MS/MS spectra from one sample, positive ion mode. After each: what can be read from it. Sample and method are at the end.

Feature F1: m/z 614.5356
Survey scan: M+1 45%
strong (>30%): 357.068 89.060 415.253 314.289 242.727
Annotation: Ion formula probably C36H72NO6+. A better scan would help confirm this. Much of the strong signal is not assigned to this ion. Eluted at 6.1 min. Energy setting: 23.

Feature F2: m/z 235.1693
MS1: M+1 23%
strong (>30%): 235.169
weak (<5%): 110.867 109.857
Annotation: The ion is C15H23O2+. A better scan would help confirm this. Eluted at 6.1 min. Energy setting: 23.

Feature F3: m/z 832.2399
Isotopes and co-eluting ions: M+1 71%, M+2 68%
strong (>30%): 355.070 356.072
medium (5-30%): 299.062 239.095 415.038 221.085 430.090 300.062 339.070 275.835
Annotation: Reads as siloxane background ion. A better scan would help confirm this. (p = 0.93). Eluted at 6.1 min. Energy setting: 23.

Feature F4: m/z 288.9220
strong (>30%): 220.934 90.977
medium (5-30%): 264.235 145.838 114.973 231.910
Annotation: Reads as inorganic or metal-containing ion. (p = 0.65). Eluted at 6.1 min. Energy setting: 23.

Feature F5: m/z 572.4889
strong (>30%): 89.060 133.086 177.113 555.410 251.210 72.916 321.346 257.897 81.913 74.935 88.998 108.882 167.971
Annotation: Ion formula probably C33H66NO6+. A better scan would help confirm this. Much of the strong signal is not assigned to this ion. Eluted at 6.1 min. Energy setting: 23.

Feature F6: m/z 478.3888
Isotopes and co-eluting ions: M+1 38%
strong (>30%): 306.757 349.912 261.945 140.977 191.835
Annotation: Ion formula probably C29H52NO4+. A better scan would help confirm this. Much of the strong signal is not assigned to this ion. Eluted at 6.2 min. Energy setting: 23.

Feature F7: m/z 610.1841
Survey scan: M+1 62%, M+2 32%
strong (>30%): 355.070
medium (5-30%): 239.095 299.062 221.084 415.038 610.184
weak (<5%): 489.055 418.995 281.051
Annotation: Reads as siloxane background ion. (p = 0.95). Eluted at 6.2 min. Energy setting: 23.

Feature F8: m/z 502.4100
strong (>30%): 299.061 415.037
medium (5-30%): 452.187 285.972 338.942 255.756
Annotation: The ion is C28H56NO6+. A better scan would help confirm this. Much of the strong signal is not assigned to this ion. Eluted at 6.2 min. Energy setting: 23.

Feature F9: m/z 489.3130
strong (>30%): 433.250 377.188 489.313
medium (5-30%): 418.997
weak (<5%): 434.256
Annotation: Ion C29H46O4P+, likely [M+H]+ of C29H45O4P; structure open. (p = 0.88) The spectrum may be mixed. Eluted at 6.2 min. Energy setting: 23.
Peak formulas, by exact mass: 377.188 C21H30O4P+; 433.250 C25H38O4P+ (C4H8 lost); 489.313 C29H46O4P+ (precursor)
Possible structures for C29H45O4P [M+H]+ (probability): bis(2,4-ditert-butylphenyl) methyl phosphate, COP(=O)(Oc1ccc(C(C)(C)C)cc1C(C)(C)C)Oc1ccc(C(C)(C)C)cc1C(C)(C)C (28%); none of these (72%)

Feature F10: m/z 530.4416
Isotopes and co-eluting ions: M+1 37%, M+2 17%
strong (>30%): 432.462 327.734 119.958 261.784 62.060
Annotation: The ion is C30H60NO6+. A better scan would help confirm this. Much of the strong signal is not assigned to this ion. Eluted at 6.2 min. Energy setting: 23.

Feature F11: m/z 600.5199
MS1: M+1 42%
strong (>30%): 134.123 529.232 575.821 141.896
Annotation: The ion is C35H70NO6+. A better scan would help confirm this. Much of the strong signal is not assigned to this ion. Eluted at 6.2 min. Energy setting: 23.

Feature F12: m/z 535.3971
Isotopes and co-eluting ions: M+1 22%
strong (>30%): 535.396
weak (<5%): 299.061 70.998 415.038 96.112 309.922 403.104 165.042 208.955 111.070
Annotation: The ion is C30H56NaO6+. Another ion of the same compound would help confirm this. Eluted at 6.2 min. Energy setting: 23.

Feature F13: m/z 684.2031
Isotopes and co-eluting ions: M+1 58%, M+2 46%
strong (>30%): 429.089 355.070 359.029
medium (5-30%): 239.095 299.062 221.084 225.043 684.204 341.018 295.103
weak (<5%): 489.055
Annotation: Reads as siloxane background ion. (p = 0.95). Eluted at 6.2 min. Energy setting: 23.

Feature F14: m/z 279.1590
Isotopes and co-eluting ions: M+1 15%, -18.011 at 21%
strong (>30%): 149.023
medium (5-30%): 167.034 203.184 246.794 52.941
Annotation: Ion C16H23O4+, likely [M+H]+ of C16H22O4; structure open. Likely class: Benzene and substituted derivatives. (p = 0.76). Eluted at 6.2 min. Energy setting: 23.
Peak formulas, by exact mass: 149.023 C8H5O3+; 167.034 C8H7O4+
Possible structures for C16H22O4 [M+H]+ (probability): Dibutyl phthalate, CCCCOC(=O)c1ccccc1C(=O)OCCCC (26%); Diisobutyl phthalate, CC(C)COC(=O)c1ccccc1C(=O)OCC(C)C (5%); none of these (69%)

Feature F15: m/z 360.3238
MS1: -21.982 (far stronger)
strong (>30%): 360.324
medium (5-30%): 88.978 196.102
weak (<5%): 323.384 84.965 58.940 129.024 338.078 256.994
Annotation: The ion is C22H43NNaO+. Another ion of the same compound would help confirm this. Eluted at 6.2 min. Energy setting: 23.

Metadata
Species: Homo sapiens
MS platform: Thermo Orbitrap Exploris 240
Sample metadata: strain: HFF-hTERT fibroblasts; treatment: HCMV infection (TB40/E-GFP); time: 48 hours post infection; material: cultured fibroblast cells; sample source: Primary human fibroblast cells (HFF)
Dataset: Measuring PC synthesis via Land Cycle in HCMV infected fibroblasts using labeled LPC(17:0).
